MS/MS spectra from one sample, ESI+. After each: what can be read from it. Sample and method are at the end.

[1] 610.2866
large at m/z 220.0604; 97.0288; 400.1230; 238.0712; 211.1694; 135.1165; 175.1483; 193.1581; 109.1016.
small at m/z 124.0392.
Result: Likely formula C30H43NO12 ([M+H]+, ion C30H44NO12+). Estimated probability 0.75. It comes off at 5.2 min.
Fragment ions: m/z 97.0288 C5H5O2+; m/z 109.1016 C8H13+; m/z 124.0392 C6H6NO2+; m/z 135.1165 C10H15+; m/z 175.1483 C13H19+; m/z 193.1581 C13H21O+; m/z 211.1694 C13H23O2+; m/z 220.0604 C11H10NO4+; m/z 238.0712 C11H12NO5+; m/z 400.1230 C17H22NO10+

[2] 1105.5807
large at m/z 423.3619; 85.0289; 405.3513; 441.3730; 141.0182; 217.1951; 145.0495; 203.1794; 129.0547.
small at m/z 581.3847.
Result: Likely formula C54H88O23 ([M+H]+, ion C54H89O23+). Estimated probability 0.98. It comes off at 5.3 min.
Possible structures for C54H88O23 [M+H]+ (probability): Primulic acid, CC1OC(OC2C(OC3CCC4(C)C(CCC5(C)C4CC=C4C6CC(C)(C)CCC6(CO)C(O)CC45C)C3(C)C)OC(C(=O)O)C(OC3OC(COC4OC(CO)C(O)C(O)C4O)C(O)C(O)C3O)C2O)C(O)C(O)C1O, p=26%; CC1OC(OC2C(OC3OC(CO)C(O)C(O)C3OC3OC(CO)C(O)C(O)C3O)OC(C(=O)OC3CCC4(C)C(CCC5(C)C4CC=C4C6CC(C)(C)CCC6(CO)C(O)CC45C)C3(C)C)C(O)C2O)C(O)C(O)C1O, p=6%; none of these, p=68%
Fragment ions: m/z 85.0289 C4H5O2+; m/z 129.0547 C6H9O3+; m/z 141.0182 C6H5O4+; m/z 145.0495 C6H9O4+; m/z 203.1794 C15H23+; m/z 217.1951 C16H25+; m/z 405.3513 C30H45+; m/z 423.3619 C30H47O+; m/z 441.3730 C30H49O2+

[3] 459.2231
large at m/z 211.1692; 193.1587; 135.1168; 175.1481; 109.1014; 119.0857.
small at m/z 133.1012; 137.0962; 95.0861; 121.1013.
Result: [M+H]+ of C22H34O10; a weak lead is CC1=CC(=O)CC(C)(C)C1CCC(C)OC1OC(COC(=O)CC(=O)O)C(O)C(O)C1O or something close to it. Estimated probability 0.70. It comes off at 5.1 min.
Possible structures for C22H34O10 [M+H]+ (probability): CC1=CC(=O)CC(C)(C)C1CCC(C)OC1OC(COC(=O)CC(=O)O)C(O)C(O)C1O, p=70%; none of these, p=30%
Fragment ions: m/z 95.0861 C7H11+; m/z 109.1014 C8H13+; m/z 119.0857 C9H11+; m/z 121.1013 C9H13+; m/z 133.1012 C10H13+; m/z 135.1168 C10H15+; m/z 137.0962 C9H13O+; m/z 175.1481 C13H19+; m/z 193.1587 C13H21O+; m/z 211.1692 C13H23O2+

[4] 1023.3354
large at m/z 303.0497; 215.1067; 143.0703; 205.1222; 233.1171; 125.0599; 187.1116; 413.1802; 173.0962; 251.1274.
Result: No formula scored well. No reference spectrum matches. It comes off at 4.9 min.

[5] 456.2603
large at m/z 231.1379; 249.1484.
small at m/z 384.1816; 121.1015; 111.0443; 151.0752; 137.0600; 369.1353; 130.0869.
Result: Small ions: 121.1015 C9H13+, 111.0443 C6H7O2+. No formula scored well. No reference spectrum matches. It comes off at 5.4 min.

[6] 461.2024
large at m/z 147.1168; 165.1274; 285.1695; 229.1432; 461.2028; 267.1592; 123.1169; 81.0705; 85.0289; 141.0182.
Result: Tentative composition C21H33O11+. Estimated probability 0.78. It comes off at 5.4 min.
Fragment ions: m/z 81.0705 C6H9+; m/z 85.0289 C4H5O2+; m/z 123.1169 C9H15+; m/z 141.0182 C6H5O4+; m/z 147.1168 C11H15+; m/z 165.1274 C11H17O+; m/z 229.1432 C12H21O4+; m/z 267.1592 C15H23O4+; m/z 285.1695 C15H25O5+; m/z 461.2028 C21H33O11+ precursor

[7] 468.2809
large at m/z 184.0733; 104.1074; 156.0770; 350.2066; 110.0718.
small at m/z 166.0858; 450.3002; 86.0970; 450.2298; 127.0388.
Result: Small ions: 104.1074 C5H14NO+, 86.0970 C5H12N+. Often a marker: 104.1074 (choline); isomers are possible. No formula scored well. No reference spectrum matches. It comes off at 5.1 min.

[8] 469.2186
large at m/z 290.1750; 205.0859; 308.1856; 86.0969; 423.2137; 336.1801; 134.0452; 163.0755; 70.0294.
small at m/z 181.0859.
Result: Likely formula C22H32N2O9 ([M+H]+, ion C22H33N2O9+). Estimated probability 0.84. It comes off at 4.9 min.
Fragment ions: m/z 70.0294 C3H4NO+; m/z 86.0969 C5H12N+; m/z 134.0452 C4H8NO4+; m/z 163.0755 C10H11O2+; m/z 181.0859 C10H13O3+; m/z 205.0859 C12H13O3+; m/z 290.1750 C17H24NO3+; m/z 308.1856 C17H26NO4+; m/z 336.1801 C18H26NO5+; m/z 423.2137 C21H31N2O7+ loss of CH2O2

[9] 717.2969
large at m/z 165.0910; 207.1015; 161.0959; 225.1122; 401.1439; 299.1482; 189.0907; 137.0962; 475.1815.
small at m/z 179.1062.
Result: Formula candidates: C33H49O17+ 0.51. If right, neutral C33H48O17, [M+H]+. If C33H49O17+: main product ions: 475.1815 C21H31O12+, 401.1439 C18H25O10+, 299.1482 C15H23O6+, 225.1122 C12H17O4+, 207.1015 C12H15O3+, 189.0907 C12H13O2+, 179.1062 C11H15O2+, 165.0910 C10H13O2+, 161.0959 C11H13O+, 137.0962 C9H13O+. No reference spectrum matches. It comes off at 5.3 min.

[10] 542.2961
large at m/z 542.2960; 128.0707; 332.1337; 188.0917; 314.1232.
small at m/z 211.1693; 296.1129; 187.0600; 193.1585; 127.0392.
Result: Formula candidates: C27H44NO10+ 0.59. If C27H44NO10+: peaks explained: 332.1337 C14H22NO8+, 314.1232 C14H20NO7+, 296.1129 C14H18NO6+, 211.1693 C13H23O2+, 193.1585 C13H21O+, 188.0917 C8H14NO4+, 187.0600 C8H11O5+, 128.0707 C6H10NO2+, 127.0392 C6H7O3+. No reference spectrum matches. It comes off at 4.7 min.

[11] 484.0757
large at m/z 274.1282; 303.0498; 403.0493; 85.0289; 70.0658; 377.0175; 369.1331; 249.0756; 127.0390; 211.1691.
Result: Small ions: 85.0289 C4H5O2+, 70.0658 C4H8N+. Often a marker: 70.0658 (proline immonium); isomers are possible. Formula candidates: C13H24N3NaO11PS+ 0.08. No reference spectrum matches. It comes off at 4.6 min.

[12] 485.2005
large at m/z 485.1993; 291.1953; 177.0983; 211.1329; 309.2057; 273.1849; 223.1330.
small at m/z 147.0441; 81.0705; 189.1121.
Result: Tentative composition C23H33O11+. This scan alone may not settle the call. Estimated probability 0.78. It comes off at 4.9 min.
Fragment ions: m/z 81.0705 C6H9+; m/z 147.0441 C9H7O2+; m/z 189.1121 C9H17O4+; m/z 211.1329 C12H19O3+; m/z 223.1330 C13H19O3+; m/z 273.1849 C18H25O2+; m/z 291.1953 C18H27O3+; m/z 309.2057 C18H29O4+; m/z 485.1993 C23H33O11+ precursor

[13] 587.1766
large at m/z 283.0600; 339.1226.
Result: Tentative composition C29H31O13+. Estimated probability 0.83. It comes off at 5.2 min.
Fragment ions: m/z 283.0600 C16H11O5+; m/z 339.1226 C20H19O5+

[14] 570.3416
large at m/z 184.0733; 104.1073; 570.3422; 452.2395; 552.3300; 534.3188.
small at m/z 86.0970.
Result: Tentatively the lipid LPC 18:1;O3 (C26H52NO10P, [M+H]+). Estimated probability 0.94. It comes off at 5.2 min.
Fragment ions: m/z 86.0970 C5H12N+; m/z 104.1073 C5H14NO+; m/z 184.0733 C5H15NO4P+; m/z 452.2395 C20H39NO8P+; m/z 534.3188 C26H49NO8P+ loss of 2 H2O; m/z 552.3300 C26H51NO9P+ loss of H2O; m/z 570.3422 C26H53NO10P+ precursor

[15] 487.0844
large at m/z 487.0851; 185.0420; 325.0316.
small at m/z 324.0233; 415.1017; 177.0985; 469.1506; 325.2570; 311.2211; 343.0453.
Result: [M+Na]+ of C21H20O12; a weak lead is Hyperoside, O=c1c(OC2OC(CO)C(O)C(O)C2O)c(-c2ccc(O)c(O)c2)oc2cc(O)cc(O)c12 or something close to it. Estimated probability 0.63. It comes off at 4.5 min.
Possible structures for C21H20O12 [M+Na]+ (probability): Hyperoside, O=c1c(OC2OC(CO)C(O)C(O)C2O)c(-c2ccc(O)c(O)c2)oc2cc(O)cc(O)c12, p=63%; Isoquercitroside, O=c1c(OC2OC(C(O)CO)C(O)C2O)c(-c2ccc(O)c(O)c2)oc2cc(O)cc(O)c12, p=8%; none of these, p=29%
Fragment ions: m/z 185.0420 C6H10NaO5+; m/z 324.0233 C15H9NaO7+•; m/z 325.0316 C15H10NaO7+; m/z 343.0453 C17H11O8+; m/z 487.0851 C21H20NaO12+ precursor

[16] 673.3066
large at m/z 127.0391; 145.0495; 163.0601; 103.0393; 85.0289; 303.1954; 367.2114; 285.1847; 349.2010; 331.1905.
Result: Likely formula C32H48O15 ([M+H]+, ion C32H49O15+). Estimated probability 0.78. It comes off at 4.5 min.
Fragment ions: m/z 85.0289 C4H5O2+; m/z 103.0393 C4H7O3+; m/z 127.0391 C6H7O3+; m/z 145.0495 C6H9O4+; m/z 163.0601 C6H11O5+; m/z 285.1847 C19H25O2+; m/z 303.1954 C19H27O3+; m/z 331.1905 C20H27O4+; m/z 349.2010 C20H29O5+; m/z 367.2114 C20H31O6+

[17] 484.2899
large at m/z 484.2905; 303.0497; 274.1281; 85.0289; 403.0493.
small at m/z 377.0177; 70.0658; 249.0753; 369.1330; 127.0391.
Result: Tentative composition C25H42NO8+. Estimated probability 0.65. It comes off at 4.6 min.
Fragment ions: m/z 70.0658 C4H8N+; m/z 85.0289 C4H5O2+; m/z 127.0391 C6H7O3+; m/z 249.0753 C13H13O5+; m/z 274.1281 C12H20NO6+; m/z 484.2905 C25H42NO8+ precursor

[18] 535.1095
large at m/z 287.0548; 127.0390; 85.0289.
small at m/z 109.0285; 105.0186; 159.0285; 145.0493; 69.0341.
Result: Likely UNII-Y21Y84KXUM, O=C(O)CC(=O)OCC1OC(Oc2c(-c3ccc(O)cc3)oc3cc(O)cc(O)c3c2=O)C(O)C(O)C1O or a close isomer (C24H22O14, [M+H]+). Likely class: Flavonoids. Estimated probability 0.76. It comes off at 5.0 min.
Possible structures for C24H22O14 [M+H]+ (probability): UNII-Y21Y84KXUM, O=C(O)CC(=O)OCC1OC(Oc2c(-c3ccc(O)cc3)oc3cc(O)cc(O)c3c2=O)C(O)C(O)C1O, p=76%; none of these, p=24%
Fragment ions: m/z 69.0341 C4H5O+; m/z 85.0289 C4H5O2+; m/z 105.0186 C3H5O4+; m/z 109.0285 C6H5O2+; m/z 127.0390 C6H7O3+; m/z 145.0493 C6H9O4+; m/z 159.0285 C6H7O5+; m/z 287.0548 C15H11O6+

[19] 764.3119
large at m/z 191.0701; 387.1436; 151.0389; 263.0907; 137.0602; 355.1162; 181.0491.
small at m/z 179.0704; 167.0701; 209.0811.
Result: [M+NH4]+ of C37H46O16; a weak lead is COc1cc(C2OC(c3cc(OC)c(OC(CO)C(O)c4ccc(OC5OC(CO)C(O)C(O)C5O)c(OC)c4)c(OC)c3)C3COCC23)ccc1O or something close to it. Estimated probability 0.52. It comes off at 5.1 min.
Fragment ions: m/z 137.0602 C8H9O2+; m/z 151.0389 C8H7O3+; m/z 167.0701 C9H11O3+; m/z 179.0704 C10H11O3+; m/z 181.0491 C9H9O4+; m/z 191.0701 C11H11O3+; m/z 209.0811 C11H13O4+; m/z 263.0907 C14H15O5+; m/z 355.1162 C20H19O6+; m/z 387.1436 C21H23O7+

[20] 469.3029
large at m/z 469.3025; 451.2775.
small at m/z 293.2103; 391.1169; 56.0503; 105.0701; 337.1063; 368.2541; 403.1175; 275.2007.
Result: Small ions: 105.0701 C8H9+, 56.0503 C3H6N+. No formula scored well. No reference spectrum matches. It comes off at 5.1 min.

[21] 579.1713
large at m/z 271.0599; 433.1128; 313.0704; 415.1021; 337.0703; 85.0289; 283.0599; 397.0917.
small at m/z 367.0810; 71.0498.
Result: Likely formula C27H30O14 ([M+H]+, ion C27H31O14+). Estimated probability 1.00. It comes off at 4.6 min.
Possible structures for C27H30O14 [M+H]+ (probability): Vitexin-2''-O-rhamnoside, CC1OC(OC2C(c3c(O)cc(O)c4c(=O)cc(-c5ccc(O)cc5)oc34)OC(CO)C(O)C2O)C(O)C(O)C1O, p=15%; none of these, p=85%
Fragment ions: m/z 71.0498 C4H7O+; m/z 85.0289 C4H5O2+; m/z 271.0599 C15H11O5+; m/z 283.0599 C16H11O5+; m/z 313.0704 C17H13O6+; m/z 337.0703 C19H13O6+; m/z 367.0810 C20H15O7+; m/z 397.0917 C21H17O8+; m/z 415.1021 C21H19O9+; m/z 433.1128 C21H21O10+

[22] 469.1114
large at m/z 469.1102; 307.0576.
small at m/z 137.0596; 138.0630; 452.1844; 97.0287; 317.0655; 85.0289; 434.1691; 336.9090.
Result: Likely formula C22H22O10 ([M+Na]+, ion C22H22NaO10+). Estimated probability 0.86. It comes off at 4.7 min.
Fragment ions: m/z 85.0289 C4H5O2+; m/z 97.0287 C5H5O2+; m/z 137.0596 C8H9O2+; m/z 307.0576 C16H12NaO5+; m/z 317.0655 C16H13O7+; m/z 469.1102 C22H22NaO10+ precursor

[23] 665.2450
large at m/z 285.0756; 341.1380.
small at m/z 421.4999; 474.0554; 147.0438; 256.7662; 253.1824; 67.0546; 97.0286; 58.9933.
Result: The ion is C32H41O15+. This scan alone may not settle the call. Estimated probability 0.90. It comes off at 5.0 min.
Fragment ions: m/z 67.0546 C5H7+; m/z 97.0286 C5H5O2+; m/z 147.0438 C9H7O2+; m/z 285.0756 C16H13O5+; m/z 341.1380 C20H21O5+

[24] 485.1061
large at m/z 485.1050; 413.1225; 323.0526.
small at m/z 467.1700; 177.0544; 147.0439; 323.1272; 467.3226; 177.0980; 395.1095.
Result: Likely formula C22H22O11 ([M+Na]+, ion C22H22NaO11+). Estimated probability 0.70. It comes off at 5.2 min.
Possible structures for C22H22O11 [M+Na]+ (probability): Tectoridin, COc1c(OC2OC(CO)C(O)C(O)C2O)cc2occ(-c3ccc(O)cc3)c(=O)c2c1O, p=19%; none of these, p=81%
Fragment ions: m/z 147.0439 C9H7O2+; m/z 177.0544 C10H9O3+; m/z 323.0526 C16H12NaO6+; m/z 395.1095 C20H20NaO7+ loss of C2H2O4; m/z 485.1050 C22H22NaO11+ precursor

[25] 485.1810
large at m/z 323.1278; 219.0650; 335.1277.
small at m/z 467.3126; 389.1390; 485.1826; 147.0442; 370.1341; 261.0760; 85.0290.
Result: Tentative composition C26H29O9+. Estimated probability 0.60. It comes off at 5.4 min.
Fragment ions: m/z 85.0290 C4H5O2+; m/z 147.0442 C9H7O2+; m/z 219.0650 C12H11O4+; m/z 261.0760 C14H13O5+; m/z 323.1278 C20H19O4+; m/z 335.1277 C21H19O4+; m/z 389.1390 C24H21O5+ loss of C2H8O4; m/z 485.1826 C26H29O9+ precursor

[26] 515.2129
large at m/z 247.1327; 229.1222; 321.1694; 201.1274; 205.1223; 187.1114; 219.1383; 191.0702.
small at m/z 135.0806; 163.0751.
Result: Likely formula C24H34O12 ([M+H]+, ion C24H35O12+). Estimated probability 0.71. It comes off at 4.8 min.
Possible structures for C24H34O12 [M+H]+ (probability): CC(C=CC1(O)C(C)=CC(=O)CC1(C)C)=CC(=O)OCC(O)COC1OC(C(=O)O)C(O)C(O)C1O (in silico), p=7%; CC(C=CC1(O)C(C)=CC(=O)CC1(C)C)=CC(=O)OCC(CO)OC1OC(C(=O)O)C(O)C(O)C1O (in silico), p=3%; none of these, p=90%
Fragment ions: m/z 135.0806 C9H11O+; m/z 163.0751 C10H11O2+; m/z 187.1114 C13H15O+; m/z 191.0702 C11H11O3+; m/z 201.1274 C14H17O+; m/z 205.1223 C13H17O2+; m/z 219.1383 C14H19O2+; m/z 229.1222 C15H17O2+; m/z 247.1327 C15H19O3+; m/z 321.1694 C18H25O5+

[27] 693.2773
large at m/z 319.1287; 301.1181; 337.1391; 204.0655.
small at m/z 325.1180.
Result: Likely formula C35H40N4O11 ([M+H]+, ion C35H41N4O11+). Likely class: Tetrapyrroles and derivatives. Estimated probability 0.74. It comes off at 4.8 min.
Possible structures for C35H40N4O11 [M+H]+ (probability): COC(=O)C1C(=O)c2c([nH]c(Cc3[nH]c(C=O)c(C)c3CCO)c2C)C1c1[nH]c(C=C2NC(=O)C(C(O)CO)=C2CO)c(C)c1CCC(=O)O (in silico), p=11%; none of these, p=89%
Fragment ions: m/z 204.0655 C11H10NO3+; m/z 301.1181 C16H17N2O4+; m/z 319.1287 C16H19N2O5+; m/z 325.1180 C18H17N2O4+; m/z 337.1391 C16H21N2O6+

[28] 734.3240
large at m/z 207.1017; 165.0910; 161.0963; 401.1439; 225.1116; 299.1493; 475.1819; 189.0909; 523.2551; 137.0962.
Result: Likely formula C33H48O17 ([M+NH4]+, ion C33H52NO17+). This scan alone may not settle the call. Estimated probability 0.88. It comes off at 5.3 min.
Fragment ions: m/z 137.0962 C9H13O+; m/z 161.0963 C11H13O+; m/z 165.0910 C10H13O2+; m/z 189.0909 C12H13O2+; m/z 207.1017 C12H15O3+; m/z 225.1116 C12H17O4+; m/z 299.1493 C15H23O6+; m/z 401.1439 C18H25O10+; m/z 475.1819 C21H31O12+; m/z 523.2551 C27H39O10+

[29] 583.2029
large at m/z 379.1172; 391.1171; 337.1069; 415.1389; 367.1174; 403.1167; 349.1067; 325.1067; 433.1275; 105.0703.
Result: Likely O=C(CCc1ccccc1)c1c(O)c(C2OC(CO)C(O)C(O)C2O)c(O)c(C2OC(CO)C(O)C(O)C2O)c1O (C27H34O14, [M+H]+). Likely class: Linear 1,3-diarylpropanoids. Estimated probability 0.76. It comes off at 5.1 min.
Possible structures for C27H34O14 [M+H]+ (probability): O=C(CCc1ccccc1)c1c(O)c(C2OC(CO)C(O)C(O)C2O)c(O)c(C2OC(CO)C(O)C(O)C2O)c1O, p=76%; none of these, p=24%
Fragment ions: m/z 105.0703 C8H9+; m/z 325.1067 C19H17O5+; m/z 403.1167 C24H19O6+; m/z 415.1389 C22H23O8+; m/z 433.1275 C25H21O7+

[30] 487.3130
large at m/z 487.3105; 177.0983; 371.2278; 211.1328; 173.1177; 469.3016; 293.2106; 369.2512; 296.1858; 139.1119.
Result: Neutral losses: H2O to 469.3016. Small ions: 173.1177 C9H17O3+. Formula candidates: C23H43N4O7+ 0.10. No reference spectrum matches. It comes off at 5.0 min.

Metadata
Organism: Glycyrrhiza lepidota
Mass spectrometer: Orbitrap Fusion
Setting: botanical garden, adult live plants
Title: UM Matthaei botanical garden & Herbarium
Tags: Plant peptides
